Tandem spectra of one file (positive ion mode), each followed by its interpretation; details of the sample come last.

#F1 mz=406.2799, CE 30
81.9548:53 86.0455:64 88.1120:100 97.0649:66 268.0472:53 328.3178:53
Ion formula probably C20H40NO7+. A better scan would help confirm this. The spectrum may be mixed. Eluted at 13.9 min.

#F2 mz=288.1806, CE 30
88.0693:12 88.0757:47[C4H10NO+] 89.0380:12[C7H5+ loss of C7H21NO5] 95.9649:14 106.0862:100[C4H12NO2+ loss of C10H14O3]
Ion formula probably C14H26NO5+. (p = 0.87) The spectrum may be mixed. Eluted at 13.9 min.

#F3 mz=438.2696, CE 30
89.0596:81[C4H9O2+] 133.0854:100[C6H13O3+] 169.9000:43 239.1497:95
Ion formula probably C20H40NO9+. Another ion of the same compound would help confirm this. (p = 0.75) The spectrum may be mixed. Eluted at 13.9 min.

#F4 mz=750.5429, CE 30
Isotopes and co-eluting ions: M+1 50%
81.0699:3 86.0964:4 88.1122:3 91.0542:3 93.0694:2 95.0856:3 105.0694:2 107.0859:2 119.0854:3 121.1015:2 129.0544:2 131.0859:2 184.0518:3 184.0731:100[C5H15NO4P+] 185.0767:19 186.0780:6 294.3159:5[C20H40N+] 359.2575:15[C23H35O3+] 392.2934:7[C27H38NO+] 505.9400:2
Ion formula probably C43H77NO7P+. Likely class: Glycerophospholipids. (p = 0.82). Eluted at 13.9 min.

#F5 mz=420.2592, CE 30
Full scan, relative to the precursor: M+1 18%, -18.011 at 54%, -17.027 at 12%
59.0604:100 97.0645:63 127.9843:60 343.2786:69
Ion formula probably C20H38NO8+. A better scan would help confirm this. Some main peaks are unassigned, so the spectrum may be mixed. Eluted at 13.9 min.

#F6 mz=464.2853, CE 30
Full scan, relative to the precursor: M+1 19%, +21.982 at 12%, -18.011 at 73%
74.0963:100[C4H12N+] 88.1119:99[C5H14N+] 102.1282:71[C6H16N+] 130.0181:59 255.8610:53 294.8024:57
Ion formula probably C22H42NO9+. Another ion of the same compound would help confirm this. (p = 0.83). Eluted at 13.9 min.

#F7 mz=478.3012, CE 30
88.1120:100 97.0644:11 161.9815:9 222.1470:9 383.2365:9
Low-mass fragments fit 97.0644 C6H9O+, 88.1120 C5H14N+. The spectrum may be mixed. Eluted at 13.9 min.

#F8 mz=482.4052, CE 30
89.0597:100 133.0857:78 148.8725:38 177.1124:57 283.1749:84[C12H27O7+ loss of C13H29N]
[M+NH4]+ of C25H52O7; a weak lead is CCCCCCCCCCCCCOCCOCCOCCOCCOCCOCCO or something close to it. Likely class: Organooxygen compounds. (p = 0.52) The spectrum may be mixed. Eluted at 13.9 min.
Candidates for C25H52O7 [M+NH4]+, with the chance of each: CCCCCCCCCCCCCOCCOCCOCCOCCOCCOCCO, p=0.45; other, p=0.55

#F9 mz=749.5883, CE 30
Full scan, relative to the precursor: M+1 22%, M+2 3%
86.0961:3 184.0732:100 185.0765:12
Likely the lipid PC 33:0 (C41H82NO8P, [M+H]+). The selected precursor is its M+1 isotope peak. (p = 0.78). Eluted at 13.9 min.

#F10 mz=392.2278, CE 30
57.0700:11[C4H9+] 59.0603:5 71.0857:18[C5H11+] 88.1118:10 97.0648:5[C6H9O+] 149.0232:100[C8H5O3+] 150.0266:48 167.0346:13 168.0377:6 174.0780:4 305.8969:5 382.1464:5
Ion formula probably C18H34NO8+. The call may need more than this one scan. (p = 0.73) The spectrum may be mixed. Eluted at 13.9 min.

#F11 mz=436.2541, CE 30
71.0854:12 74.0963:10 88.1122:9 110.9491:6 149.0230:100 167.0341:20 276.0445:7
Low-mass fragments fit 88.1122 C5H14N+, 74.0963 C4H12N+, 71.0854 C5H11+. The spectrum may be mixed. Eluted at 13.9 min.

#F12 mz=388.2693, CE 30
55.9804:16 62.9521:18 74.0963:22[C4H12N+] 88.1118:100[C5H14N+] 102.1275:17[C6H16N+] 154.9883:17
Ion formula probably C20H38NO6+. A better scan would help confirm this. (p = 0.88) The spectrum may be mixed. Eluted at 13.9 min.

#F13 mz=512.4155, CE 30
60.9123:26 88.1118:40 89.0597:100[C4H9O2+] 121.1010:23[C9H13+] 133.0858:83[C6H13O3+]
Ion formula probably C26H58NO8+. (p = 0.89) The spectrum may be mixed. Eluted at 13.9 min.

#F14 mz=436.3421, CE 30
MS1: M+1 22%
71.0858:9[C5H11+] 142.0926:8 149.0231:100[C8H5O3+] 167.0346:18 212.1662:7
C26H46NO4+; most likely C26H42O4 as [M+NH4]+. No structure assigned. Likely class: Benzene and substituted derivatives. (p = 0.93). Eluted at 14.0 min.
Candidates for C26H42O4 [M+NH4]+, with the chance of each: Dinonyl phthalate, CCCCCCCCCOC(=O)c1ccccc1C(=O)OCCCCCCCCC, p=0.11; Octyl decyl phthalate, CCCCCCCCCCOC(=O)c1ccccc1C(=O)OCCCCCCCC, p=0.05; 1-O-heptyl 2-O-undecyl benzene-1,2-dicarboxylate, CCCCCCCCCCCOC(=O)c1ccccc1C(=O)OCCCCCCC, p=0.04; bis(2-ethylheptyl) benzene-1,2-dicarboxylate, CCCCCC(CC)COC(=O)c1ccccc1C(=O)OCC(CC)CCCCC, p=0.03; other, p=0.77

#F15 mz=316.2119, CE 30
102.0913:100[C5H12NO+] 113.0592:81[C6H9O2+] 205.2461:91 259.8423:80
Ion formula probably C16H30NO5+. (p = 0.84) The spectrum may be mixed. Eluted at 14.0 min.

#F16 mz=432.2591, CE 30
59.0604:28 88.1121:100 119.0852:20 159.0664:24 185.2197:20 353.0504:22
Low-mass fragments fit 159.0664 C8H7N4+, 119.0852 C9H11+, 88.1121 C5H14N+, 59.0604 C2H7N2+. The spectrum may be mixed. Eluted at 14.0 min.

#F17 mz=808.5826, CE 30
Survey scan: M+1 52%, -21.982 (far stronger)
86.0965:27[C5H12N+] 146.9816:100[C2H5NaO4P+] 184.0740:35[C5H15NO4P+] 603.5390:32 625.5137:79 733.3924:7 749.5107:38 808.5822:49[precursor]
C44H84NNaO8P+; most likely C44H84NO8P as [M+Na]+. No structure assigned. Likely class: Glycerophospholipids. (p = 0.72). Eluted at 14.0 min.

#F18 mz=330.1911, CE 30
65.0318:44 88.1122:100[C5H14N+] 139.0357:41 181.0861:42[C10H13O3+ loss of C6H15NO3]
Ion formula probably C16H28NO6+. A better scan would help confirm this. (p = 0.74) The spectrum may be mixed. Eluted at 14.0 min.

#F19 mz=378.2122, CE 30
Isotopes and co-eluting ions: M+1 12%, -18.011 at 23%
55.0541:58[C4H7+] 71.0493:55[C4H7O+] 74.0963:90 88.1122:90 97.0647:67[C6H9O+] 99.0441:100[C5H7O2+]
Composition C17H32NO8+; not identified further. A better scan would help confirm this. (p = 0.96). Eluted at 14.0 min.

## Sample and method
Sample origin: Caenorhabditis elegans
Instrument: Thermo Orbitrap ID-X Tribrid
Sample metadata: time: day 1 adult; medium: NGM plates with OP50, 51 mM NaCl; genotype: osm-8(dr170) mutant; method: positive mode lipidomics, C18; material: whole worms (day 1 adults); chromatography: Reversed phase; Thermo Accucore Vanquish C18+ UHPLC (100 x 2.1mm, 1.5um)
Title: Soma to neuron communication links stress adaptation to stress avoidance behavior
